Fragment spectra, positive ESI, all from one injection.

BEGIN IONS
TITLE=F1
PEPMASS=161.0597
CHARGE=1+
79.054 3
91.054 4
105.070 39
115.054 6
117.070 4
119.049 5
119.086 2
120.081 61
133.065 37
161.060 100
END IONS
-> Mass differences fit CO to 133.065, CH2O2 to 115.054. Small ions: 117.070 C9H9+, 115.054 C9H7+, 105.070 C8H9+, 91.054 C7H7+, 79.054 C6H7+. RT 2.8 min.

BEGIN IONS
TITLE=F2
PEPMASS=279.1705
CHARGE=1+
86.096 20 C5H12N+
120.081 100 C8H10N+
121.084 4
132.102 4
171.125 3
191.070 6 C11H11O3+ (loss of C4H12N2)
219.065 3
243.065 2
261.076 8
279.170 9 precursor
END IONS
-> [M+H]+ of C15H22N2O3; a weak lead is H-Phe-Leu-OH, CC(C)CC(NC(=O)C(N)Cc1ccccc1)C(=O)O or something close to it. Estimated probability 0.54. RT 2.9 min.

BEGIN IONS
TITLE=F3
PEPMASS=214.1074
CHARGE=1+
57.070 9 C4H9+
86.096 9 C5H12N+
140.034 16 C6H6NO3+ (loss of C4H10O)
172.097 100 C8H14NO3+ (loss of C2H2O)
181.105 9
195.065 34
195.092 70
196.069 10
196.096 42 C10H14NO3+ (loss of H2O)
214.107 41 precursor
END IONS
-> Ion formula probably C10H16NO4+. Estimated probability 0.81. RT 2.9 min.

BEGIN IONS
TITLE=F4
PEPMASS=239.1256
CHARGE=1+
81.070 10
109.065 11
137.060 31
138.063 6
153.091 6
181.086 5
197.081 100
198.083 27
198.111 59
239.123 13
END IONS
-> The ion is C11H20NaO4+. This ion alone may not settle the call. Much of the strong signal is not assigned to this ion. RT 2.7 min.

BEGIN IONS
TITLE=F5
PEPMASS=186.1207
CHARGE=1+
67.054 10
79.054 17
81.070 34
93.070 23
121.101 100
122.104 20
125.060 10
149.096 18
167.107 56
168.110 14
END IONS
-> Ion C10H17O3+, likely [M+H]+ of C10H16O3; structure open. What was isolated is the M+1 isotope of that ion. Estimated probability 0.88. RT 2.9 min.

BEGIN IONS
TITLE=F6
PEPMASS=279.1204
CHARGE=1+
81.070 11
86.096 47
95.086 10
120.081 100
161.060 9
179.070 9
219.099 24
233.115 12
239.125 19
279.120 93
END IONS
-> Mass differences fit CH2O2 to 233.115, C2H4O2 to 219.099. Small ions: 120.081 C8H10N+, 95.086 C7H11+, 86.096 C5H12N+, 81.070 C6H9+. Possible markers: 120.081 (phenylalanine immonium), 86.096 (leucine or isoleucine immonium). RT 2.7 min.

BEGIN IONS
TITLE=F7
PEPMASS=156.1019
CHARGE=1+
81.070 49 C6H9+ (loss of C2H5NO2)
86.096 29 C5H12N+ (loss of C3H2O2)
93.070 29 C7H9+ (loss of CH5NO2)
95.049 32 C6H7O+ (loss of C2H7NO)
97.065 39 C6H9O+ (loss of C2H5NO)
114.091 23 C6H12NO+ (loss of C2H2O)
121.101 39
128.107 100 C7H14NO+ (loss of CO)
139.112 55
156.102 74 precursor
END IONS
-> [M+H]+ of C8H13NO2; a weak lead is Bemegride, CCC1(C)CC(=O)NC(=O)C1 or something close to it. Estimated probability 0.55. RT 2.7 min.
Candidates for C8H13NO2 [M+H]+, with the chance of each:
  Bemegride, CCC1(C)CC(=O)NC(=O)C1 0.35
  3,3-diethylpyrrolidine-2,5-dione, CCC1(CC)CC(=O)NC1=O 0.05
  other 0.60

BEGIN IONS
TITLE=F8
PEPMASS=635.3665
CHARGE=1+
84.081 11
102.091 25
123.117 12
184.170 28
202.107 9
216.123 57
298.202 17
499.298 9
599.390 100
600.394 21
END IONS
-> Mass differences fit HCl to 599.390. Small ions: 123.117 C9H15+, 102.091 C5H12NO+, 84.081 C5H10N+. RT 2.8 min.

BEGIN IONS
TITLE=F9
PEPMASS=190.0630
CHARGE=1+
57.070 5 C4H9+
84.081 3 C5H10N+
98.024 7 C4H4NO2+ (loss of C4H9Cl)
116.974 7 C4H2ClO2+ (loss of C4H11N)
120.081 2 C8H10N+ (loss of H3ClO2)
130.989 6 C5H4ClO2+ (loss of C3H9N)
134.000 22 C4H5ClNO2+ (loss of C4H8)
145.041 2 C7H10ClO+ (loss of CH3NO)
173.036 3 C8H10ClO2+ (loss of NH3)
190.063 100 precursor
END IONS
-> Ion C8H13ClNO2+, likely [M+H]+ of C8H12ClNO2; structure open. Estimated probability 0.86. RT 2.9 min.

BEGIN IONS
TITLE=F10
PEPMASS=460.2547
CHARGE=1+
81.070 10 C6H9+
84.081 10 C5H10N+
102.091 9 C5H12NO+
123.117 34 C9H15+
159.065 20 C7H11O4+
216.123 100 C10H18NO4+
246.134 44 C11H20NO5+
273.064 11
437.148 8
460.254 62 precursor
END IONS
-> Ion C22H38NO9+, likely [M+H]+ of C22H37NO9; structure open. Estimated probability 0.83. RT 2.9 min.
Candidates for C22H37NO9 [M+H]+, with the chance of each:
  COC(=O)CCC(=O)OC1CC(C)(C)N(CCOC(=O)CCC(=O)OCCO)C(C)(C)C1 (in silico) 0.20
  other 0.80

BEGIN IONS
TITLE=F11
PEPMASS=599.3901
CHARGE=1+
84.081 31 C5H10N+
102.091 20 C5H12NO+
123.117 23 C9H15+
159.065 11 C7H11O4+
166.159 10 C11H20N+
184.170 67 C11H22NO+
202.107 11 C9H16NO4+
216.123 77 C10H18NO4+
298.201 39 C16H28NO4+
599.390 100 precursor
END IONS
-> Ion formula probably C31H55N2O9+. Estimated probability 0.67. RT 2.8 min.

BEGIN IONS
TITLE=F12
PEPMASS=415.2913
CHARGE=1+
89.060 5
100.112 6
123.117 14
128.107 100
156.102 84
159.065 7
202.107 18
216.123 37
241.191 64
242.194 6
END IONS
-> Formula candidates: C20H39N4O5+ 0.56. Top candidate: [M+H]+ of C20H38N4O5. Assuming C20H39N4O5+: main product ions: 241.191 C13H25N2O2+, 216.123 C10H18NO4+, 202.107 C9H16NO4+, 159.065 C7H11O4+, 156.102 C8H14NO2+, 128.107 C7H14NO+, 123.117 C9H15+, 100.112 C6H14N+. RT 2.8 min.

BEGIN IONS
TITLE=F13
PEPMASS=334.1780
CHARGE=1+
80.026 3
81.070 4 C6H9+
115.039 3
120.057 100 C5H11ClN+
121.061 2
123.117 17 C9H15+
146.073 3
289.037 2
294.042 12
334.178 23 precursor
END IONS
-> Ion C16H29ClNO4+, likely [M+H]+ of C16H28ClNO4; structure open. Estimated probability 0.76. RT 2.9 min.
Candidates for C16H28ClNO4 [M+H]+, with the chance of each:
  CC1(C)CC(OC(=O)CCCC(=O)O)CC(C)(C)N1CCCl (in silico) 0.14
  other 0.86

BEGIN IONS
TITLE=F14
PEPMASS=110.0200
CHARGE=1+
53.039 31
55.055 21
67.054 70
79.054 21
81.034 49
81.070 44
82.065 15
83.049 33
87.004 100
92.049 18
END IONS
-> Unknown. RT 2.7 min.

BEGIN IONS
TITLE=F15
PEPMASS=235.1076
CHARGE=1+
72.044 11 C3H6NO+
114.055 86 C5H8NO2+
130.065 22 C9H8N+
148.076 100 C9H10NO+ (loss of C3H5NO2)
158.060 17 C10H8NO+ (loss of C2H7NO2)
192.102 12 C11H14NO2+ (loss of HNCO)
207.113 13 C11H15N2O2+ (loss of CO)
217.082 18
218.081 21 C12H12NO3+ (loss of NH3)
235.106 11 precursor
END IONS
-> [M+H]+ of C12H14N2O3; a weak lead is N-[3-(2-formamidophenyl)-3-oxopropyl]acetamide, CC(=O)NCCC(=O)c1ccccc1NC=O or something close to it. Estimated probability 0.51. RT 2.7 min.
Candidates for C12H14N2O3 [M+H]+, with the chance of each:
  N-[3-(2-formamidophenyl)-3-oxopropyl]acetamide, CC(=O)NCCC(=O)c1ccccc1NC=O 0.38
  other 0.62

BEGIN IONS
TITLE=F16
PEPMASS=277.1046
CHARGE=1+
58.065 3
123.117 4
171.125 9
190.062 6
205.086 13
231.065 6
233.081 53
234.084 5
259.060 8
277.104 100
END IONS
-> Ion formula probably C13H18NaO5+. RT 3.0 min.

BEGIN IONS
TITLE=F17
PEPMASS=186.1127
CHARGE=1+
57.070 100 C4H9+
67.054 18 C5H7+
81.070 62 C6H9+
85.028 44 C4H5O2+
102.055 85 C4H8NO2+ (loss of C5H8O)
102.091 87 C5H12NO+ (loss of C4H4O2)
104.034 19 C3H6NO3+ (loss of C6H10)
121.101 60
123.117 20
167.107 37
END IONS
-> Ion C9H16NO3+, likely [M+H]+ of C9H15NO3; structure open. Estimated probability 0.82. RT 2.8 min.
Candidates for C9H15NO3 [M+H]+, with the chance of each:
  CC(=O)CC(=O)NC(=O)CC(C)C (in silico) 0.07
  2-methyl-N-(3-oxobutanoyl)butanamide, CCC(C)C(=O)NC(=O)CC(C)=O 0.06
  N-(3-oxobutanoyl)pentanamide, CCCCC(=O)NC(=O)CC(C)=O 0.04
  other 0.83

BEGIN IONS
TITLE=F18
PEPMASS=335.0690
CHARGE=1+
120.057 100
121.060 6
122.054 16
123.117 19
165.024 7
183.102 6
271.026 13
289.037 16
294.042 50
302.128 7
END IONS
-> Small ions: 123.117 C9H15+. RT 2.9 min.

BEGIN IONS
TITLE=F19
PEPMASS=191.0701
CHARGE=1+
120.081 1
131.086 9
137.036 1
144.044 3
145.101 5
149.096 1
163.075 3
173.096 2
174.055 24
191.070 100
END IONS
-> The ion is C11H11O3+. This scan alone may not settle the call. RT 2.7 min.

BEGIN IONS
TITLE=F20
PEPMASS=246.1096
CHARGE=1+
70.065 29 C4H8N+
72.081 31 C4H10N+
81.070 11 C6H9+
120.081 18 C8H10N+
121.065 12 C8H9O+
123.117 15 C9H15+
125.071 45
146.118 23
205.084 100 C10H14NaO3+ (loss of C2H3N)
206.115 11
END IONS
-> Ion formula probably C12H17NNaO3+. This ion alone may not settle the call. Estimated probability 0.78. RT 2.9 min.

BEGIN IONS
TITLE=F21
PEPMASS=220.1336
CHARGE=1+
151.073 5
160.075 3 C10H10NO+ (loss of C3H8O)
161.060 3 C10H9O2+ (loss of C3H9N)
174.091 17 C11H12NO+ (loss of C2H6O)
175.075 3 C11H11O2+ (loss of C2H7N)
179.034 3
192.102 7 C11H14NO2+ (loss of C2H4)
193.049 7
202.086 6
220.133 100 precursor
END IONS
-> Ion formula probably C13H18NO2+. Estimated probability 0.59. RT 2.9 min.

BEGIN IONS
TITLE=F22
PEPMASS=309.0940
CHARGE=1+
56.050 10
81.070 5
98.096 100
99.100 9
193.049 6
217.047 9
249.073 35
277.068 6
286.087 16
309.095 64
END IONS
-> Ion C13H18NaO7+, likely [M+Na]+ of C13H18O7; structure open. RT 2.7 min.

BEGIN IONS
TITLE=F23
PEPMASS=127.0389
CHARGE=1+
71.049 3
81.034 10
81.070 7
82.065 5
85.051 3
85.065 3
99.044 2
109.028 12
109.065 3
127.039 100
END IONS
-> Mass differences fit H2O to 109.028, CO to 99.044, CH2O2 to 81.034. Small ions: 109.028 C6H5O2+, 99.044 C5H7O2+, 81.034 C5H5O+, 71.049 C4H7O+. RT 2.8 min.

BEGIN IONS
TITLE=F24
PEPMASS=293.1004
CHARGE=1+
94.064 11
189.053 9
229.086 21 C14H13O3+ (loss of CH2O2 + H2O)
233.042 9
257.081 100 C15H13O4+ (loss of 2 H2O)
258.085 8
271.026 7
275.091 34 C15H15O5+ (loss of H2O)
289.037 10
293.103 11 precursor
END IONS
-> Likely Altenuene, COc1cc(O)c2c(c1)C1=CC(O)C(O)CC1(C)OC2=O (C15H16O6, [M+H]+). Estimated probability 0.88. RT 2.9 min.
Candidates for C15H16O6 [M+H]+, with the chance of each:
  Altenuene, COc1cc(O)c2c(c1)C1=CC(O)C(O)CC1(C)OC2=O 0.88
  other 0.12

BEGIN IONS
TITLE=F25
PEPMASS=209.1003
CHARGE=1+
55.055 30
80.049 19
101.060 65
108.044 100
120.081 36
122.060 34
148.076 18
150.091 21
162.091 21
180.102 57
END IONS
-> The ion is C11H14NO3+. What was isolated is the M+1 isotope of that ion. Estimated probability 0.97. RT 2.7 min.

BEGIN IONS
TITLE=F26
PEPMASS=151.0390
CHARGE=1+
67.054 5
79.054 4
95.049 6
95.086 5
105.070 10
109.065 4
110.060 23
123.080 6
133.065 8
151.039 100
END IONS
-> The ion is C8H7O3+. This ion alone may not settle the call. RT 2.8 min.

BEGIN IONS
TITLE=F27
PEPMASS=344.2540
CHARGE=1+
84.081 14 C5H10N+
86.096 19 C5H12N+
100.112 9 C6H14N+
126.091 73 C7H12NO+
128.107 100 C7H14NO+
143.118 11 C7H15N2O+
153.088 4
156.102 74 C8H14NO2+
189.123 75 C8H17N2O3+
241.191 40 C13H25N2O2+
END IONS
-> Ion formula probably C17H34N3O4+. Estimated probability 0.51. RT 2.9 min.

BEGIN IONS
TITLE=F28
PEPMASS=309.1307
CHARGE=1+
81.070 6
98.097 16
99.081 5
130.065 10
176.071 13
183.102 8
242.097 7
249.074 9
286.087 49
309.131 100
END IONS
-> Ion formula probably C14H22NaO6+. This ion alone may not settle the call. RT 2.8 min.

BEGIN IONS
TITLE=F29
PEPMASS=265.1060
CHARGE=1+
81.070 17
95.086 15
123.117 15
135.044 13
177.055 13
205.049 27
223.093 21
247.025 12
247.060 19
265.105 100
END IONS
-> Small ions: 123.117 C9H15+, 95.086 C7H11+, 81.070 C6H9+. RT 2.8 min.

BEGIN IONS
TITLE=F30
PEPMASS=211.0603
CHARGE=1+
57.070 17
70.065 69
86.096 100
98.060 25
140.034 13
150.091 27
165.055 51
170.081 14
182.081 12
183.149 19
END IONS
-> Mass differences fit CH2O2 to 165.055. Small ions: 140.034 C6H6NO3+, 57.070 C4H9+. RT 2.8 min.

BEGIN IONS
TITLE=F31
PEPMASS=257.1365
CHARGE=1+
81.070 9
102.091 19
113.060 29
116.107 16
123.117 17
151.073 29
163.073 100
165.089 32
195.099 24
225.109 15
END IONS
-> Mass differences fit CH4O to 225.109. Small ions: 123.117 C9H15+, 116.107 C6H14NO+, 113.060 C6H9O2+, 102.091 C5H12NO+, 81.070 C6H9+. RT 2.9 min.

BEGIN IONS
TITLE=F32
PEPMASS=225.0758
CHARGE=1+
69.070 5 C5H9+
86.096 5
163.075 5 C10H11O2+ (loss of CH2O3)
165.089 12
167.070 100 C9H11O3+ (loss of C2H2O2)
167.107 5
168.102 10
183.065 8 C9H11O4+ (loss of C2H2O)
191.107 5
210.112 32
END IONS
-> Ion C11H13O5+, likely [M+H]+ of C11H12O5; structure open. Estimated probability 0.88. RT 2.9 min.

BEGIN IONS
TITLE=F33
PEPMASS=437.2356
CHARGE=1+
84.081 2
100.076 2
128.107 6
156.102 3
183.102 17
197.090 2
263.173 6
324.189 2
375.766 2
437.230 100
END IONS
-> Small ions: 156.102 C8H14NO2+, 128.107 C7H14NO+, 100.076 C5H10NO+, 84.081 C5H10N+. RT 2.9 min.

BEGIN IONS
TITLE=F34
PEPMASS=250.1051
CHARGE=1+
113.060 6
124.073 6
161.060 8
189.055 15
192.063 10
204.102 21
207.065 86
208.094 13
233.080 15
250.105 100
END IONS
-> Ion formula probably C11H17NNaO4+. This scan alone may not settle the call. RT 2.9 min.

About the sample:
Instrument: Q Exactive
Study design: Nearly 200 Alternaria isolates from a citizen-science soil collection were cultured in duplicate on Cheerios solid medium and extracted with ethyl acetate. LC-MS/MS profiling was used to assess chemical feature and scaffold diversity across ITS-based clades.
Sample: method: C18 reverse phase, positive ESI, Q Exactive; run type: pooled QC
Data set: Chemical and Genetic Fungal Diversity
MassIVE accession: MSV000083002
